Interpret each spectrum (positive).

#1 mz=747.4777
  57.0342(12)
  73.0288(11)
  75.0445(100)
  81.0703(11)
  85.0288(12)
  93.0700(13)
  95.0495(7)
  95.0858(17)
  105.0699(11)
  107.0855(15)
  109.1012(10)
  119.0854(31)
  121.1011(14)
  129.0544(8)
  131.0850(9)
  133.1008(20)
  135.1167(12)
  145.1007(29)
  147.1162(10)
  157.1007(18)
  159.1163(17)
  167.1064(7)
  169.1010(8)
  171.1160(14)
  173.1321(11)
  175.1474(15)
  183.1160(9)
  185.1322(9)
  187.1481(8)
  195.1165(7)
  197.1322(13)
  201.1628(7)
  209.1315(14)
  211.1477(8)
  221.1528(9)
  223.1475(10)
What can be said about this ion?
Low-mass fragments fit 169.1010 C13H13+, 135.1167 C10H15+, 133.1008 C10H13+, 121.1011 C9H13+, 119.0854 C9H11+, 109.1012 C8H13+, 107.0855 C8H11+, 105.0699 C8H9+, 95.0858 C7H11+, 95.0495 C6H7O+, 93.0700 C7H9+, 85.0288 C4H5O2+, 81.0703 C6H9+, 75.0445 C3H7O2+, 73.0288 C3H5O2+, 57.0342 C3H5O+. Retention 1066 s.

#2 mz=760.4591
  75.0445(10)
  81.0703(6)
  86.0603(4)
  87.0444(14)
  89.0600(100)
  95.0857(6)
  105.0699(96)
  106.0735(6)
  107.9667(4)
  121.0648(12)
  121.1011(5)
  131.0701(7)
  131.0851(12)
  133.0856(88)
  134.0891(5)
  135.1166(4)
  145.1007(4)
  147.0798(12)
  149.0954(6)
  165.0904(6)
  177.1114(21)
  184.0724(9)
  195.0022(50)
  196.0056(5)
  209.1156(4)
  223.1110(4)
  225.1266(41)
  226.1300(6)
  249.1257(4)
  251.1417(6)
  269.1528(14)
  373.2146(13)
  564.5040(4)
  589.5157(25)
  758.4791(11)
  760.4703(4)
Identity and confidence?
Low-mass fragments fit 121.1011 C9H13+, 105.0699 C8H9+, 95.0857 C7H11+, 89.0600 C4H9O2+, 87.0444 C4H7O2+, 81.0703 C6H9+, 75.0445 C3H7O2+. Retention 1063 s.

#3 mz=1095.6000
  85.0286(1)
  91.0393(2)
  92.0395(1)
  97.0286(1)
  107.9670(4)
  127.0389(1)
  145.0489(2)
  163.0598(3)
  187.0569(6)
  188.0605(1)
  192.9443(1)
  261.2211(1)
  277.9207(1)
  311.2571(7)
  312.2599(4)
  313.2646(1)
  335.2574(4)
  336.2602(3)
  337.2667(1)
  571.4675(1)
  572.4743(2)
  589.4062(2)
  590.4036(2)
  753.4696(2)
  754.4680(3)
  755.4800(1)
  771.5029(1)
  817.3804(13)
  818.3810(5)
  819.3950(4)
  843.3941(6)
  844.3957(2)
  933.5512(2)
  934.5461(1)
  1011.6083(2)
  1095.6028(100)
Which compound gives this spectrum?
Low-mass fragments fit 97.0286 C5H5O2+, 91.0393 C3H7O3+, 85.0286 C4H5O2+. Retention 1065 s.

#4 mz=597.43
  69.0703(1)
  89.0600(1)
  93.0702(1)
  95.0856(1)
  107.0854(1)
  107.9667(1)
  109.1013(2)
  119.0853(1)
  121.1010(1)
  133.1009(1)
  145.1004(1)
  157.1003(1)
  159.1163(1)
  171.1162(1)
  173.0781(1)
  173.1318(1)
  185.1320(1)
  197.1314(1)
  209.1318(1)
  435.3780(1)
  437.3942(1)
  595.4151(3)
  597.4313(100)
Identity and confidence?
Low-mass fragments fit 133.1009 C10H13+, 121.1010 C9H13+, 119.0853 C9H11+, 109.1013 C8H13+, 107.0854 C8H11+, 95.0856 C7H11+, 93.0702 C7H9+, 89.0600 C4H9O2+, 69.0703 C5H9+. Retention 1060 s.

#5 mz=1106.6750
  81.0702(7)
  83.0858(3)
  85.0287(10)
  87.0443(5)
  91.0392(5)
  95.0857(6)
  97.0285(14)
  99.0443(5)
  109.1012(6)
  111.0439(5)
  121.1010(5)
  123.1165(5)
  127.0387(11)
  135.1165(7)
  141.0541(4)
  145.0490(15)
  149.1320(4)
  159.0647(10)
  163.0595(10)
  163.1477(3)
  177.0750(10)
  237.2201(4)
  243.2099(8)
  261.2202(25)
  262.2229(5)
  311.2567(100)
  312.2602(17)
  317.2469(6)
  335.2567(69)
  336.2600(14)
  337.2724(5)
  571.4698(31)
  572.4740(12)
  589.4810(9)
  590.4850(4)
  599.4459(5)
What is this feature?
Low-mass fragments fit 135.1165 C10H15+, 121.1010 C9H13+, 109.1012 C8H13+, 97.0285 C5H5O2+, 95.0857 C7H11+, 91.0392 C3H7O3+, 87.0443 C4H7O2+, 85.0287 C4H5O2+, 81.0702 C6H9+. Retention 1071 s.

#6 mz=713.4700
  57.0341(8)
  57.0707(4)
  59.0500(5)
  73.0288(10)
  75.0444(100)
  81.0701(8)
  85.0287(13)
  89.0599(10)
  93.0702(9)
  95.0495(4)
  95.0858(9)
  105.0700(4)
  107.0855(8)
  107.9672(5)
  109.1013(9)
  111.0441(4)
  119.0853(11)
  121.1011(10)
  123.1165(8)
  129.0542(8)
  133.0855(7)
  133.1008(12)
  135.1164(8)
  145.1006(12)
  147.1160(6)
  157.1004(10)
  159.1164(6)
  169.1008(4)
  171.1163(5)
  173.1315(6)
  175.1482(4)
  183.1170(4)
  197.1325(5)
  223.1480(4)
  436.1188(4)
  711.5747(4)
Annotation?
Low-mass fragments fit 135.1164 C10H15+, 133.1008 C10H13+, 123.1165 C9H15+, 121.1011 C9H13+, 119.0853 C9H11+, 109.1013 C8H13+, 107.0855 C8H11+, 95.0858 C7H11+, 93.0702 C7H9+, 89.0599 C4H9O2+, 85.0287 C4H5O2+, 81.0701 C6H9+, 75.0444 C3H7O2+, 73.0288 C3H5O2+, 59.0500 C3H7O+, 57.0341 C3H5O+. Retention 1071 s.

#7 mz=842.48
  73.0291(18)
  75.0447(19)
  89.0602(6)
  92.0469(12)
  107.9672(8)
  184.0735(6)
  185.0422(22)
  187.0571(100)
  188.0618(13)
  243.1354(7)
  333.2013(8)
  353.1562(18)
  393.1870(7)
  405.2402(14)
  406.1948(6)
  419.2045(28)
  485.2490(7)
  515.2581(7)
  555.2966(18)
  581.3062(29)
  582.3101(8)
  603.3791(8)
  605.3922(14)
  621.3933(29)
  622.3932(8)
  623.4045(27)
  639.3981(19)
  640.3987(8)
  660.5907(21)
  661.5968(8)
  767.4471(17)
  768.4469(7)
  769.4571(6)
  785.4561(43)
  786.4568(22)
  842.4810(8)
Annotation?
Low-mass fragments fit 89.0602 C4H9O2+, 75.0447 C3H7O2+, 73.0291 C3H5O2+. Retention 1065 s.

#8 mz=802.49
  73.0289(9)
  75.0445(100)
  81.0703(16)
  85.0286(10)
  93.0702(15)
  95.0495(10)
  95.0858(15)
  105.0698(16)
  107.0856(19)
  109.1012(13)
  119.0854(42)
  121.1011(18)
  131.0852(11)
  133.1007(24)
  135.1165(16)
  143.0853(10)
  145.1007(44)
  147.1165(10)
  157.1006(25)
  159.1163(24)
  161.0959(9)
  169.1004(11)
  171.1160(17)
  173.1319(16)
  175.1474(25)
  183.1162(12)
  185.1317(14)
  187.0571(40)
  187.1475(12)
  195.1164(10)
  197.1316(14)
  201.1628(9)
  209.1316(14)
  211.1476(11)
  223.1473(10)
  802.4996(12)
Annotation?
Low-mass fragments fit 147.1165 C11H15+, 143.0853 C11H11+, 135.1165 C10H15+, 131.0852 C10H11+, 121.1011 C9H13+, 119.0854 C9H11+, 109.1012 C8H13+, 107.0856 C8H11+, 105.0698 C8H9+, 95.0858 C7H11+, 95.0495 C6H7O+, 93.0702 C7H9+, 85.0286 C4H5O2+, 81.0703 C6H9+, 75.0445 C3H7O2+, 73.0289 C3H5O2+. Retention 1064 s.

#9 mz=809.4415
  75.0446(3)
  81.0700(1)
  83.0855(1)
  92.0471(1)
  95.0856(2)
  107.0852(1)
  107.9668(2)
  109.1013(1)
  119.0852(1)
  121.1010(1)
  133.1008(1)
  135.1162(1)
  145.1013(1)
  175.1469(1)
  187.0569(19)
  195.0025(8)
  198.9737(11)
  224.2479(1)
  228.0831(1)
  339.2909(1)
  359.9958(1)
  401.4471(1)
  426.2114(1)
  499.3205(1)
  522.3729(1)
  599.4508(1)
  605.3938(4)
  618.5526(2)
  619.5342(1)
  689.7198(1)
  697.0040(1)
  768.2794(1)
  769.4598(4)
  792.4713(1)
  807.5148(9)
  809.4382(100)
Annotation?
Low-mass fragments fit 121.1010 C9H13+, 119.0852 C9H11+, 109.1013 C8H13+, 107.0852 C8H11+, 95.0856 C7H11+, 83.0855 C6H11+, 81.0700 C6H9+, 75.0446 C3H7O2+. Retention 1064 s.

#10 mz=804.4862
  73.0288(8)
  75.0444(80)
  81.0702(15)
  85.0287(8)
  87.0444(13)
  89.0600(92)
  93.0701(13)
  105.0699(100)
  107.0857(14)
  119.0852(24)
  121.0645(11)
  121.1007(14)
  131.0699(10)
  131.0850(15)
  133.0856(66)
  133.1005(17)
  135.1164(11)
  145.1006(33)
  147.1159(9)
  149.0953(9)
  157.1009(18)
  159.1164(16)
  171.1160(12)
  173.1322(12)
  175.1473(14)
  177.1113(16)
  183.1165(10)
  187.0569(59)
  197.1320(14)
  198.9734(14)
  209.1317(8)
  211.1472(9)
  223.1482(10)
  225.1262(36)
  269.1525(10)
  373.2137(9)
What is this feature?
Low-mass fragments fit 173.1322 C13H17+, 157.1009 C12H13+, 119.0852 C9H11+, 107.0857 C8H11+, 105.0699 C8H9+, 93.0701 C7H9+, 89.0600 C4H9O2+, 87.0444 C4H7O2+, 85.0287 C4H5O2+, 81.0702 C6H9+, 75.0444 C3H7O2+, 73.0288 C3H5O2+. Retention 1062 s.

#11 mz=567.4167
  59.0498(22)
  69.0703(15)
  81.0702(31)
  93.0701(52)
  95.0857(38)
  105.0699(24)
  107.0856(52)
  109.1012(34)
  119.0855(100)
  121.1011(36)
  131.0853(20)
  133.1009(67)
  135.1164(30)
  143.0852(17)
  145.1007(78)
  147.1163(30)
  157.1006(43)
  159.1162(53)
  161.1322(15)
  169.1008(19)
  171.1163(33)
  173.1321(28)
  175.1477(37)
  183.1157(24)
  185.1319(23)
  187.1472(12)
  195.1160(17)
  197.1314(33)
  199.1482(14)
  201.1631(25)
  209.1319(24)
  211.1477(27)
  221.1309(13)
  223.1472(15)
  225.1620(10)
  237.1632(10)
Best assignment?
Low-mass fragments fit 173.1321 C13H17+, 169.1008 C13H13+, 161.1322 C12H17+, 143.0852 C11H11+, 135.1164 C10H15+, 133.1009 C10H13+, 131.0853 C10H11+, 121.1011 C9H13+, 119.0855 C9H11+, 109.1012 C8H13+, 107.0856 C8H11+, 105.0699 C8H9+, 95.0857 C7H11+, 93.0701 C7H9+, 81.0702 C6H9+, 69.0703 C5H9+, 59.0498 C3H7O+. Retention 1066 s.

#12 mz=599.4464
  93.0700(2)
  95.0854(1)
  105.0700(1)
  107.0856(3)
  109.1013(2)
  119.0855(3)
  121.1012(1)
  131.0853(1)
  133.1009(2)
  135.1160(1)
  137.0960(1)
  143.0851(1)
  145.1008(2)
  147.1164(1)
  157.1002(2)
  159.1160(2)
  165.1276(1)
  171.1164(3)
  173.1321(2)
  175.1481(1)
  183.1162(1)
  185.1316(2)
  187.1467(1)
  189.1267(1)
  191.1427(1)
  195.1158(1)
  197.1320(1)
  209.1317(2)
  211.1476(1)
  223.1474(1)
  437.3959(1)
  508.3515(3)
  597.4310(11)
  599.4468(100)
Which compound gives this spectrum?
Low-mass fragments fit 173.1321 C13H17+, 133.1009 C10H13+, 131.0853 C10H11+, 121.1012 C9H13+, 119.0855 C9H11+, 109.1013 C8H13+, 107.0856 C8H11+, 105.0700 C8H9+, 95.0854 C7H11+, 93.0700 C7H9+. Retention 1066 s.

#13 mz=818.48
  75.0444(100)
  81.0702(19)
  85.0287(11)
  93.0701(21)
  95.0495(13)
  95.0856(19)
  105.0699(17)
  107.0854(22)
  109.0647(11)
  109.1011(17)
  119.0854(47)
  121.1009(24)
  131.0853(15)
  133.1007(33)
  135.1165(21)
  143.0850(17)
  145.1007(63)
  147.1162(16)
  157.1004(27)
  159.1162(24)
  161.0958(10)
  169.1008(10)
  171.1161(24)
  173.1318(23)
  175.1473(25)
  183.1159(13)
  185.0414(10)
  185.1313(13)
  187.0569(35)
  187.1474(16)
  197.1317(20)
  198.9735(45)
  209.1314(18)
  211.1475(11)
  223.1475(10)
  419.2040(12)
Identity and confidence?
Low-mass fragments fit 135.1165 C10H15+, 131.0853 C10H11+, 121.1009 C9H13+, 119.0854 C9H11+, 109.1011 C8H13+, 107.0854 C8H11+, 105.0699 C8H9+, 95.0856 C7H11+, 95.0495 C6H7O+, 93.0701 C7H9+, 85.0287 C4H5O2+, 81.0702 C6H9+, 75.0444 C3H7O2+. Retention 1069 s.

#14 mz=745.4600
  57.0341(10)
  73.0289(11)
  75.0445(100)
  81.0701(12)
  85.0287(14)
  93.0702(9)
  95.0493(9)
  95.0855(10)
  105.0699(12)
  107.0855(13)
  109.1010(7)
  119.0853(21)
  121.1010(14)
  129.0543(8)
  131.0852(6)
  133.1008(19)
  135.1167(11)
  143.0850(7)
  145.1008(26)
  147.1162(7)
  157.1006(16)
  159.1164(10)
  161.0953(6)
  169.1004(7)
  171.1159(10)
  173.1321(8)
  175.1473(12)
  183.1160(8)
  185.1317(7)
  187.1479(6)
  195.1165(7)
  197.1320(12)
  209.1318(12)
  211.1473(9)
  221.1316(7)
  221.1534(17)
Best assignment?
Low-mass fragments fit 173.1321 C13H17+, 135.1167 C10H15+, 133.1008 C10H13+, 131.0852 C10H11+, 121.1010 C9H13+, 119.0853 C9H11+, 109.1010 C8H13+, 107.0855 C8H11+, 105.0699 C8H9+, 95.0855 C7H11+, 95.0493 C6H7O+, 93.0702 C7H9+, 85.0287 C4H5O2+, 81.0701 C6H9+, 75.0445 C3H7O2+, 73.0289 C3H5O2+, 57.0341 C3H5O+. Retention 1067 s.

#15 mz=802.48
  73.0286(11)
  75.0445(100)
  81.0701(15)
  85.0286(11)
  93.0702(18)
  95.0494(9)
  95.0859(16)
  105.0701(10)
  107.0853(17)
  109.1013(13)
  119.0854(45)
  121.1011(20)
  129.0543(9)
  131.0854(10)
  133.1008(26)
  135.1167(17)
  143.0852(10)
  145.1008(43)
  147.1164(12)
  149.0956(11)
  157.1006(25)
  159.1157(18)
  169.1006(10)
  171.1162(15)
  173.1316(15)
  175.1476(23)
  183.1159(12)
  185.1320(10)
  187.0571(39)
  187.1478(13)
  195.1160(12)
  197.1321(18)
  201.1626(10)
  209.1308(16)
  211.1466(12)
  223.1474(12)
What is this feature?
Low-mass fragments fit 143.0852 C11H11+, 135.1167 C10H15+, 133.1008 C10H13+, 131.0854 C10H11+, 121.1011 C9H13+, 119.0854 C9H11+, 109.1013 C8H13+, 107.0853 C8H11+, 105.0701 C8H9+, 95.0859 C7H11+, 95.0494 C6H7O+, 93.0702 C7H9+, 85.0286 C4H5O2+, 81.0701 C6H9+, 75.0445 C3H7O2+, 73.0286 C3H5O2+. Retention 1070 s.

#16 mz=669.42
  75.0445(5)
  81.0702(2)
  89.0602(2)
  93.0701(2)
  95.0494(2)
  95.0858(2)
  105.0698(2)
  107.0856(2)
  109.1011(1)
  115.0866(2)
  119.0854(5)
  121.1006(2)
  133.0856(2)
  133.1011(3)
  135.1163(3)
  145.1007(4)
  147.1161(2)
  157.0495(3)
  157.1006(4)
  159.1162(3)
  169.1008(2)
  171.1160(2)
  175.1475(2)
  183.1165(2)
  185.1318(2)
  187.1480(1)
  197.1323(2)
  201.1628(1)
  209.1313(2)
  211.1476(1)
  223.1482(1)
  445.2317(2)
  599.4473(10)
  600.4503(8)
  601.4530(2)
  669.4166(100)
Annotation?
Low-mass fragments fit 169.1008 C13H13+, 133.1011 C10H13+, 119.0854 C9H11+, 115.0866 C5H11N2O+, 109.1011 C8H13+, 107.0856 C8H11+, 105.0698 C8H9+, 95.0858 C7H11+, 95.0494 C6H7O+, 93.0701 C7H9+, 89.0602 C4H9O2+, 81.0702 C6H9+, 75.0445 C3H7O2+. Retention 1068 s.

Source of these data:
Organism: Nostoc punctiforme
MS platform: Q Exactive
Preparation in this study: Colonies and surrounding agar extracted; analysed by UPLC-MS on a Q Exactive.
This injection: strain: ATCC 29133 (PCC 73102); genotype: pks2 knockout; extract: agar surrounding colonies
Title: Nostoc punctiforme ATCC 29133
MassIVE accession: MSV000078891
